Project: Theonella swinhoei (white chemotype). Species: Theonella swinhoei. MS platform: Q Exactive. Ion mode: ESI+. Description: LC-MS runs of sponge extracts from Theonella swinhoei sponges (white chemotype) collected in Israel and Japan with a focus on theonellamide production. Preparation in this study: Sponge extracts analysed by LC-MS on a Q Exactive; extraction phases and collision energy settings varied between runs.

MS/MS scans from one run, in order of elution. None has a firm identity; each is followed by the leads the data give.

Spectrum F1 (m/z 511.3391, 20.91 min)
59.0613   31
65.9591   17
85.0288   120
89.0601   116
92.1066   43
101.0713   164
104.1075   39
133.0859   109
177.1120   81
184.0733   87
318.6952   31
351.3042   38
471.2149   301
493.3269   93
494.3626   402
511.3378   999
By mass alone: 104.1075 C5H14NO+, 101.0713 C4H9N2O+, 89.0601 C4H9O2+, 85.0288 C4H5O2+.

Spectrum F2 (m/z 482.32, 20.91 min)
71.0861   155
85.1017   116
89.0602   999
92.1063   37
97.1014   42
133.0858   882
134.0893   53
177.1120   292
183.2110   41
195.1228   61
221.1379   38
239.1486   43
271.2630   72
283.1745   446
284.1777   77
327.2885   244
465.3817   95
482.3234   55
By mass alone: 89.0602 C4H9O2+, 85.1017 C6H13+, 71.0861 C5H11+.

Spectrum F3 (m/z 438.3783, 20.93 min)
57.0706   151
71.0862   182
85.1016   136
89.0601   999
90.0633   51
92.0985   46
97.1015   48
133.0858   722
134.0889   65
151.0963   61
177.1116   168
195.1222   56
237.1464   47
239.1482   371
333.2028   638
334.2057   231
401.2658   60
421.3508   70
By mass alone: 89.0601 C4H9O2+, 85.1016 C6H13+, 71.0862 C5H11+, 57.0706 C4H9+.

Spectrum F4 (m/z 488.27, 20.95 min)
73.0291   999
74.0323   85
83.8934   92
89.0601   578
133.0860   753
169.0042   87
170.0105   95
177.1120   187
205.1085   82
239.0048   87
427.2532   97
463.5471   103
By mass alone: 133.0860 C6H13O3+, 89.0601 C4H9O2+, 73.0291 C3H5O2+.

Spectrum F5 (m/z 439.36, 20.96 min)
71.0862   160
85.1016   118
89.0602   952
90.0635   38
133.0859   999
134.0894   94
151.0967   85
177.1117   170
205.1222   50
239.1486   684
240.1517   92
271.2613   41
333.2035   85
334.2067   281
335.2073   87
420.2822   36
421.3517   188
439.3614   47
By mass alone: 89.0602 C4H9O2+, 85.1016 C6H13+, 71.0862 C5H11+.

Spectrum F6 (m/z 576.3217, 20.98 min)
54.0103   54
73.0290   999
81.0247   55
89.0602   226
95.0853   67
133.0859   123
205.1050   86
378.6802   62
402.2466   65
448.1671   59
By mass alone: 95.0853 C7H11+, 89.0602 C4H9O2+, 73.0290 C3H5O2+.

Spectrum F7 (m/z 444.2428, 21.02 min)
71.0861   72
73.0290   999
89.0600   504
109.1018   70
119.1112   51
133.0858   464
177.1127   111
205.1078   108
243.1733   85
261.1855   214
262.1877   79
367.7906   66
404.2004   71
By mass alone: 109.1018 C8H13+, 89.0600 C4H9O2+, 73.0290 C3H5O2+, 71.0861 C5H11+.

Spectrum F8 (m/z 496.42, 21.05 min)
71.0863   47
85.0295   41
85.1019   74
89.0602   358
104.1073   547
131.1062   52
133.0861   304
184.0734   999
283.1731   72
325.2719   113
By mass alone: 133.0861 C6H13O3+, 104.1073 C5H14NO+, 89.0602 C4H9O2+, 85.1019 C6H13+.

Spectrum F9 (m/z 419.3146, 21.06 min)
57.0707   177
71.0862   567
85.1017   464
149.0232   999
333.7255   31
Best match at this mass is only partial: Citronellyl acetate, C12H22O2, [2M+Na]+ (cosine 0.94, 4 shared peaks). By mass alone: 85.1017 C6H13+, 71.0862 C5H11+, 57.0707 C4H9+.

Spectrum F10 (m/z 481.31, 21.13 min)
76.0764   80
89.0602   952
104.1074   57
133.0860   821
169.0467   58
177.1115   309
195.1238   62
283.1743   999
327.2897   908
By mass alone: 133.0860 C6H13O3+, 104.1074 C5H14NO+, 89.0602 C4H9O2+, 76.0764 C3H10NO+.

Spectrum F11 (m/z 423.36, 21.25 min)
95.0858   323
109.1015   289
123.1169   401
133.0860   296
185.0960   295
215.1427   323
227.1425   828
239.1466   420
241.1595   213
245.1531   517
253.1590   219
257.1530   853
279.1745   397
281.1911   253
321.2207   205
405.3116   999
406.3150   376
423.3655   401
By mass alone: 133.0860 C6H13O3+, 123.1169 C9H15+, 109.1015 C8H13+, 95.0858 C7H11+.

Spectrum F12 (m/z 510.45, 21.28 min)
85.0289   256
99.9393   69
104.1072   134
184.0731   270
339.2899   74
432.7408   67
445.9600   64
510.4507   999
By mass alone: 104.1072 C5H14NO+, 85.0289 C4H5O2+.

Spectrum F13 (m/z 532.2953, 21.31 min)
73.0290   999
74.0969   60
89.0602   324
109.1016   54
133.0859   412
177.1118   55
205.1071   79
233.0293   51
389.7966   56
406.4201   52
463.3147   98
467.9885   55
By mass alone: 109.1016 C8H13+, 89.0602 C4H9O2+, 74.0969 C4H12N+, 73.0290 C3H5O2+.

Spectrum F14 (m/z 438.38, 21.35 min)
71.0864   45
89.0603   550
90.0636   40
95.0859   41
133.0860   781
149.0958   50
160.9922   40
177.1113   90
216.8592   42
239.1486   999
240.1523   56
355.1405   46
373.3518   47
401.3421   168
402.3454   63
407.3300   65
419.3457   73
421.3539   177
By mass alone: 133.0860 C6H13O3+, 89.0603 C4H9O2+.

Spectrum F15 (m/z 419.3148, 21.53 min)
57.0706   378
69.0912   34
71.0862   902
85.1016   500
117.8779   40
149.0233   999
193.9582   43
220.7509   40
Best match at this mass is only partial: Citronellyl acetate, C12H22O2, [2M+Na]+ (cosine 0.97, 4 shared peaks). By mass alone: 85.1016 C6H13+, 71.0862 C5H11+, 57.0706 C4H9+.

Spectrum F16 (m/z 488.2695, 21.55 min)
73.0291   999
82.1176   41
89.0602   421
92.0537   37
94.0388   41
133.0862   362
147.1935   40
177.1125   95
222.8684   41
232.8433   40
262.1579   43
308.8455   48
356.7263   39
By mass alone: 133.0862 C6H13O3+, 89.0602 C4H9O2+, 73.0291 C3H5O2+.

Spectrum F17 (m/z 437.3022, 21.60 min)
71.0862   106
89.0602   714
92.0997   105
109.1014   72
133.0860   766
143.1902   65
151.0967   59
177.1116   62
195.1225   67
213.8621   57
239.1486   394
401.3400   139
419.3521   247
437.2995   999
By mass alone: 133.0860 C6H13O3+, 109.1014 C8H13+, 89.0602 C4H9O2+, 71.0862 C5H11+.

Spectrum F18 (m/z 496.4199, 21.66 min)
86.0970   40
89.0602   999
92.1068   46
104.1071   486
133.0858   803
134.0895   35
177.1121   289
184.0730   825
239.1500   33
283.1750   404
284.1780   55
By mass alone: 104.1071 C5H14NO+, 89.0602 C4H9O2+.

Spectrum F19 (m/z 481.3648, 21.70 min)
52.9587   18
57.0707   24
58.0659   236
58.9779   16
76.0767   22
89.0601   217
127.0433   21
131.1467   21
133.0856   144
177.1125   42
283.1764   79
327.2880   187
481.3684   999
By mass alone: 89.0601 C4H9O2+, 58.0659 C3H8N+.

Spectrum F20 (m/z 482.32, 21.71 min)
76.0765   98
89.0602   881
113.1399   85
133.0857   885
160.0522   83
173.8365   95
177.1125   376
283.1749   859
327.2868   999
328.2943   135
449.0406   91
By mass alone: 89.0602 C4H9O2+, 76.0765 C3H10NO+.

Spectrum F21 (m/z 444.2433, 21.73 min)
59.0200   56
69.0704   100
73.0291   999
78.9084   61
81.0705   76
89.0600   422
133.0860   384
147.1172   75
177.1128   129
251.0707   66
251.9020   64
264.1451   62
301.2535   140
By mass alone: 147.1172 C11H15+, 89.0600 C4H9O2+, 81.0705 C6H9+, 73.0291 C3H5O2+, 69.0704 C5H9+.

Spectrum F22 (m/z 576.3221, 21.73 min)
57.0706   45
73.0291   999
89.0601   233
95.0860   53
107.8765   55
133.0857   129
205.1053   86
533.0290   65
By mass alone: 95.0860 C7H11+, 89.0601 C4H9O2+, 73.0291 C3H5O2+.

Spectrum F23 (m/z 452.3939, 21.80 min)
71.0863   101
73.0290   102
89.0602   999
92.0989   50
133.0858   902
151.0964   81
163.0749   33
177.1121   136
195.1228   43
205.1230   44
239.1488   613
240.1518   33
By mass alone: 89.0602 C4H9O2+, 73.0290 C3H5O2+, 71.0863 C5H11+.

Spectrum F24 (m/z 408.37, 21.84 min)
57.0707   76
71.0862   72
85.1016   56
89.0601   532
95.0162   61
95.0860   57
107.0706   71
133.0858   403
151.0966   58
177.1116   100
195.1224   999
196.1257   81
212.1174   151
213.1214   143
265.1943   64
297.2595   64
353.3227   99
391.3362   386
By mass alone: 107.0706 C4H11O3+, 95.0860 C7H11+, 89.0601 C4H9O2+, 85.1016 C6H13+, 71.0862 C5H11+, 57.0707 C4H9+.

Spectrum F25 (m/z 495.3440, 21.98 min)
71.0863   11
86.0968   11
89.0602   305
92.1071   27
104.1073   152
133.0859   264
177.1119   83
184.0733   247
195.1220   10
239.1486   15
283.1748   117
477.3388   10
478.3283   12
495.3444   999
By mass alone: 104.1073 C5H14NO+, 89.0602 C4H9O2+.
